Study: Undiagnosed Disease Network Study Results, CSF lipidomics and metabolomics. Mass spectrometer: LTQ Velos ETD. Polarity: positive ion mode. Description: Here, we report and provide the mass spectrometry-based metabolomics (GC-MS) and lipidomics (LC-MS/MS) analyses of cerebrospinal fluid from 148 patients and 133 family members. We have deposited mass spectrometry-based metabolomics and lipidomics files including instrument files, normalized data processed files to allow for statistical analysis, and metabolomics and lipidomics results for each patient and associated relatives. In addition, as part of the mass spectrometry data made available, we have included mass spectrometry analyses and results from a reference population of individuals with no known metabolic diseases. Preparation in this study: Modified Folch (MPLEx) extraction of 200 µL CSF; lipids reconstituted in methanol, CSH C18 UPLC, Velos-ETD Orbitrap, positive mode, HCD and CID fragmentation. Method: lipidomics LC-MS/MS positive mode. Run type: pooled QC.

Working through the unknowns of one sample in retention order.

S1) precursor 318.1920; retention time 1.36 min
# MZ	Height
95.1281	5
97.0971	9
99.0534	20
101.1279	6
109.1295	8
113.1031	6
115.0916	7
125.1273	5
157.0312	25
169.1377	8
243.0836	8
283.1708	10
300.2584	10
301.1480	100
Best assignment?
Ion formula C15H28NO6+; adduct and structure open. A better scan would help confirm this. Some main peaks are unassigned, so the spectrum may be mixed.

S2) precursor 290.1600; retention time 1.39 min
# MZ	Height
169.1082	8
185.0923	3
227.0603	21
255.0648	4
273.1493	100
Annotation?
Ion formula C13H24NO6+; adduct and structure open. A better scan would help confirm this. Some main peaks are unassigned, so the spectrum may be mixed.

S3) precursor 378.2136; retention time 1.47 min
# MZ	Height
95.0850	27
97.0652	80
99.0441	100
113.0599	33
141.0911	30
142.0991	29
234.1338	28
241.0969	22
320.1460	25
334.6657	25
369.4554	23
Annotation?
Best ion formula, uncertain: C17H32NO8+. A better scan would help confirm this.
Assigned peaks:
- m/z 95.0850 C7H11+
- m/z 97.0652 C6H9O+
- m/z 99.0441 C5H7O2+
- m/z 113.0599 C6H9O2+
- m/z 141.0911 C8H13O2+
- m/z 234.1338 C10H20NO5+

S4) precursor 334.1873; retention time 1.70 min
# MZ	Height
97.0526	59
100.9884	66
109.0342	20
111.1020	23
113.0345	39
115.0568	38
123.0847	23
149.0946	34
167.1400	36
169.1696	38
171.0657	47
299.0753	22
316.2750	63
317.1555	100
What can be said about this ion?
By mass alone: 113.0345 C4H5N2O2+. Formula: undetermined. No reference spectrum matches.

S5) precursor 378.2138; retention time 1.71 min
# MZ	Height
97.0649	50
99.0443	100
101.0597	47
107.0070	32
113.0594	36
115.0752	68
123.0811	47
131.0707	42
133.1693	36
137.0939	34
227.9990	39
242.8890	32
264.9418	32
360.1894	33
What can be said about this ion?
Best ion formula, uncertain: C17H32NO8+. A better scan would help confirm this.
Assigned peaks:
- m/z 97.0649 C6H9O+
- m/z 99.0443 C5H7O2+
- m/z 101.0597 C5H9O2+
- m/z 113.0594 C6H9O2+
- m/z 115.0752 C6H11O2+
- m/z 123.0811 C8H11O+
- m/z 131.0707 C6H11O3+

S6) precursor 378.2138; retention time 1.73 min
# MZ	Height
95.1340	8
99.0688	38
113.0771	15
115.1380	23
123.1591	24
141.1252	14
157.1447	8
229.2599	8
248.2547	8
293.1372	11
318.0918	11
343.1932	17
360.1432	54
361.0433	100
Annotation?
Best ion formula, uncertain: C17H32NO8+. A better scan would help confirm this.

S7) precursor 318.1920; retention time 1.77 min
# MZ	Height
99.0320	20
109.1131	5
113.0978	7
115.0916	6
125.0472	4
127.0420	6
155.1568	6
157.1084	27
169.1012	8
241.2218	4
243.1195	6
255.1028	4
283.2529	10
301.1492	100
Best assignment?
Ion formula C15H28NO6+; adduct and structure open. A better scan would help confirm this.

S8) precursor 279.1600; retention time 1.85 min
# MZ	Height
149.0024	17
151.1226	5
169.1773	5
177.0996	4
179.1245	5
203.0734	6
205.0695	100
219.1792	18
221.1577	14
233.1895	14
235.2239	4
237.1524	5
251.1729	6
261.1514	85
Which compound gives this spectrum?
Best ion formula, uncertain: C16H23O4+.

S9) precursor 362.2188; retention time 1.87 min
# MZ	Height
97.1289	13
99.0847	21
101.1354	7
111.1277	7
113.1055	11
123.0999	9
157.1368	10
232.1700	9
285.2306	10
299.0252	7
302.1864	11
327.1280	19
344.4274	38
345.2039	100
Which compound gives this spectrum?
Best ion formula, uncertain: C17H32NO7+. A better scan would help confirm this. Some main peaks are unassigned, so the spectrum may be mixed.

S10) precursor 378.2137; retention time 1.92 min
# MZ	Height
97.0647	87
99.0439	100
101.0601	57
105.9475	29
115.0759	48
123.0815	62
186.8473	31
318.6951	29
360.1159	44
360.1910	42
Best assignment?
Ion C17H32NO8+, likely [M+NH4]+ of C17H28O8; structure open. A better scan would help confirm this.
Assigned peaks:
- m/z 97.0647 C6H9O+
- m/z 99.0439 C5H7O2+
- m/z 101.0601 C5H9O2+
- m/z 115.0759 C6H11O2+
- m/z 123.0815 C8H11O+

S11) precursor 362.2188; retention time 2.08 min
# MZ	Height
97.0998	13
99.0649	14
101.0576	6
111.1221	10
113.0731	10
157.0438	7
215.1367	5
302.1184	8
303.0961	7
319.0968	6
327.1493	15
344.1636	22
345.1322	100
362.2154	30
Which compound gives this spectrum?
Ion formula C17H32NO7+; adduct and structure open. A better scan would help confirm this. Some main peaks are unassigned, so the spectrum may be mixed.

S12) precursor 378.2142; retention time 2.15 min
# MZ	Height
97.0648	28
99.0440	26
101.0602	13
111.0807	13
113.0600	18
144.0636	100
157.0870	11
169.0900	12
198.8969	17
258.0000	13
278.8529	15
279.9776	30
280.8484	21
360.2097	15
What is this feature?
Best ion formula, uncertain: C17H32NO8+. A better scan would help confirm this.

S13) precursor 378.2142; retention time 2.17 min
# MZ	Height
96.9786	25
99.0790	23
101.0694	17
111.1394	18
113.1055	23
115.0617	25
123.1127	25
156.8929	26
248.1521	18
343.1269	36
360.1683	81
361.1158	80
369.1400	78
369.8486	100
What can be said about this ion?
Best ion formula, uncertain: C17H32NO8+. A better scan would help confirm this. Some main peaks are unassigned, so the spectrum may be mixed.

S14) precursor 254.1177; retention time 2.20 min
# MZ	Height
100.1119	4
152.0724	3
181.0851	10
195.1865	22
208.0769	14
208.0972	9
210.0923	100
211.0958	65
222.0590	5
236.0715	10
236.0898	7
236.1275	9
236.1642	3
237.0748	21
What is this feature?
Best ion formula, uncertain: C16H16NO2+. A better scan would help confirm this.
Ranked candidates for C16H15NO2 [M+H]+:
- tesimide, O=C1NC(=O)C2=C(CCCC2)C1=Cc1ccccc1, p=0.34
- something else, p=0.66
Assigned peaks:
- m/z 208.0769 C14H10NO+
- m/z 210.0923 C14H12NO+

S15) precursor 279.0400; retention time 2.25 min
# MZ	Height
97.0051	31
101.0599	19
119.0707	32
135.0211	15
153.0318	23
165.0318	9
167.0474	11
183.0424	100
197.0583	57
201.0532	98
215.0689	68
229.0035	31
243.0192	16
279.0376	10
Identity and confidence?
Losses from the precursor: 2 H2O to 243.0192. Formula candidates: C6H17O8P2+ (score 0.78, explains 89%). The first would be C6H16O8P2 as [M+H]+. If C6H17O8P2+: main product ions: 243.0192 C6H13O6P2+, 229.0035 C5H11O6P2+, 197.0583 C6H14O5P+, 183.0424 C5H12O5P+, 167.0474 C5H12O4P+, 165.0318 C5H10O4P+, 153.0318 C4H10O4P+, 135.0211 C4H8O3P+, 119.0707 C5H11O3+, 101.0599 C5H9O2+, 97.0051 CH6O3P+. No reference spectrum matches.
